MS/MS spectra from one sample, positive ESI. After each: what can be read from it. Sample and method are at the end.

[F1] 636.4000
INTENSE [above 50% of base peak]: [89.0598 [C4H9O2+],133.0860 [C6H13O3+]]
MODERATE [15-50%]: [539.4163 [C28H59O9+ loss of H3NO3S],117.0909 [C6H13O2+],177.1124 [C8H17O4+],556.4428,85.1014 [C6H13+]]
FAINT [below 15%]: [257.2478 [C16H33O2+],111.1171 [C8H15+],87.0442 [C4H7O2+],115.0756 [C6H11O2+],175.1336 [C9H19O3+],371.2284 [C16H35O9+],301.2741 [C18H37O3+],233.1751 [C12H25O4+],93.0700 [C7H9+],107.0856 [C8H11+],199.1699 [C12H23O2+],97.1013 [C7H13+],221.1376 [C10H21O5+],135.0806,109.1015]
Tentatively CCCCCCCCCCCCOCCOCCOCCOCCOCCOCCOCCOCCOS(=O)(=O)O or a related isomer (C28H58O12S, [M+NH4]+). Likely class: Organic sulfuric acids and derivatives. Confidence 0.70. tR 11.7 min.
Ranked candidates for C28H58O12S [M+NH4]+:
  CCCCCCCCCCCCOCCOCCOCCOCCOCCOCCOCCOCCOS(=O)(=O)O: 70%
  none of these: 30%

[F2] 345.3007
INTENSE [above 50% of base peak]: [213.1851 [C13H25O2+]]
MODERATE [15-50%]: [103.0390 [C4H7O3+]]
FAINT [below 15%]: [81.0701 [C6H9+],95.0858 [C7H11+],85.1013 [C6H13+],155.1435 [C10H19O+],227.2010 [C14H27O2+],115.1117 [C7H15O+],173.1539 [C10H21O2+],121.0497,255.2323,117.0913,120.8949,185.1327,115.0755,105.0698]
Likely formula C20H40O4 ([M+H]+, ion C20H41O4+). Likely class: Fatty Acyls. Confidence 0.77. tR 11.7 min.

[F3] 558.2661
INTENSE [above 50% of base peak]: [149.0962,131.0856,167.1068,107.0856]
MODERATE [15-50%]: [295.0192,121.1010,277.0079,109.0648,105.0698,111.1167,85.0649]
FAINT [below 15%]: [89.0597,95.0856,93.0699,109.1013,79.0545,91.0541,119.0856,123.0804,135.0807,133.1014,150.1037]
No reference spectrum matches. Formula candidates: C25H40N3O11+ 0.24. Small ions: 167.1068 C10H15O2+, 149.0962 C10H13O+, 135.0807 C9H11O+, 133.1014 C10H13+, 131.0856 C10H11+, 123.0804 C8H11O+, 121.1010 C9H13+, 119.0856 C9H11+, 111.1167 C8H15+, 109.1013 C8H13+, 109.0648 C7H9O+, 107.0856 C8H11+, 105.0698 C8H9+, 95.0856 C7H11+, 93.0699 C7H9+, 91.0541 C7H7+, 89.0597 C4H9O2+, 85.0649 C5H9O+, 79.0545 C6H7+. tR 11.7 min.

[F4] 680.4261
INTENSE [above 50% of base peak]: [89.0598 [C4H9O2+],133.0859 [C6H13O3+]]
MODERATE [15-50%]: [583.4435,600.4659,177.1119 [C8H17O4+],85.1012 [C6H13+]]
FAINT [below 15%]: [117.0913 [C6H13O2+],87.0441 [C4H7O2+],301.2735 [C18H37O3+],111.1168 [C8H15+],495.2663,97.1013 [C7H13+],257.2477 [C16H33O2+],95.0856 [C7H11+],221.1384 [C10H21O5+],107.0858 [C8H11+],645.5067,415.2548 [C18H39O10+],363.3463,109.1011 [C8H13+],383.1415,159.1170]
Tentatively CCCCCCCCCCCCOCCOCCOCCOCCOCCOCCOCCOCCOCCOS(=O)(=O)O or a related isomer (C30H62O13S, [M+NH4]+). Confidence 0.57. tR 11.7 min.
Ranked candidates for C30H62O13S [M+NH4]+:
  CCCCCCCCCCCCOCCOCCOCCOCCOCCOCCOCCOCCOCCOS(=O)(=O)O: 57%
  none of these: 43%

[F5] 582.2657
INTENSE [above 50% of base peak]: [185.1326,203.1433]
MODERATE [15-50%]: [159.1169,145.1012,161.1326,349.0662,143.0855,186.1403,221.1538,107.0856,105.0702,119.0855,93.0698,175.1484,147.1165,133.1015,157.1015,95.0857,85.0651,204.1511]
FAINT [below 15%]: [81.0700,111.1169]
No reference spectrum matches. Formula candidates: C27H40N3O11+ 0.34. Small ions: 161.1326 C12H17+, 159.1169 C12H15+, 157.1015 C12H13+, 147.1165 C11H15+, 145.1012 C11H13+, 143.0855 C11H11+, 133.1015 C10H13+, 119.0855 C9H11+, 111.1169 C8H15+, 107.0856 C8H11+, 105.0702 C8H9+, 95.0857 C7H11+, 93.0698 C7H9+, 85.0651 C5H9O+, 81.0700 C6H9+. tR 11.8 min.

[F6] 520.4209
INTENSE [above 50% of base peak]: [111.1168 [C8H15+],171.1381 [C10H19O2+],229.1435 [C12H21O4+]]
MODERATE [15-50%]: [199.1691 [C12H23O2+],109.1012 [C8H13+],95.0858 [C7H11+],215.1648 [C12H23O3+],81.0701 [C6H9+],89.0597,93.0699 [C7H9+],97.1010 [C7H13+]]
FAINT [below 15%]: [119.0859 [C9H11+],253.2168 [C16H29O2+],107.0858 [C8H11+],83.0858 [C6H11+],105.0699 [C8H9+],125.0960 [C8H13O+],91.0544 [C7H7+],85.1014 [C6H13+],133.1008 [C10H13+],168.1381 [C10H18NO+],123.1172 [C9H15+]]
Likely formula C28H54O7 ([M+NH4]+, ion C28H58NO7+). Confidence 0.78. tR 11.8 min.

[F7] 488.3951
INTENSE [above 50% of base peak]: [243.1955 [C14H27O3+]]
MODERATE [15-50%]: [111.1168 [C8H15+],95.0856 [C7H11+],311.2223,109.1012 [C8H13+],199.1695 [C12H23O2+],81.0700 [C6H9+],127.1118 [C8H15O+],113.0596 [C6H9O2+],115.0755 [C6H11O2+],163.1479 [C12H19+],133.1013 [C10H13+]]
FAINT [below 15%]: [439.3226,83.0857 [C6H11+],107.0857 [C8H11+],151.1120 [C10H15O+],97.1012 [C7H13+],273.2054 [C15H29O4+],181.1588 [C12H21O+],93.0701 [C7H9+],153.0904 [C9H13O2+],271.2263 [C16H31O3+]]
Likely formula C27H50O6 ([M+NH4]+, ion C27H54NO6+). A better scan would help confirm this. Confidence 0.89. tR 11.8 min.

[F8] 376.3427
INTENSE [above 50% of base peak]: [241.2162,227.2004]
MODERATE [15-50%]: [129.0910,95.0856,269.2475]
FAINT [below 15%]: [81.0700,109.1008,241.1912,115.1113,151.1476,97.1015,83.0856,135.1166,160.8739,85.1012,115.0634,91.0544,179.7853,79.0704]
Best ion formula, uncertain: C21H46NO4+. This ion alone may not settle the call. tR 11.9 min.

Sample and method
Source given for the study: environmental samples
Mass spectrometer: Q Exactive
Preparation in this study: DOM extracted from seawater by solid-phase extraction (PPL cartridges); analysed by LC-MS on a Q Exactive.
Run details: setting: coral reef; method: Q Exactive LC-MS; material: coral reef seawater dissolved organic matter; extract: solid-phase extraction (PPL)
Project: DOM - Curacao Coral Reef
Tags: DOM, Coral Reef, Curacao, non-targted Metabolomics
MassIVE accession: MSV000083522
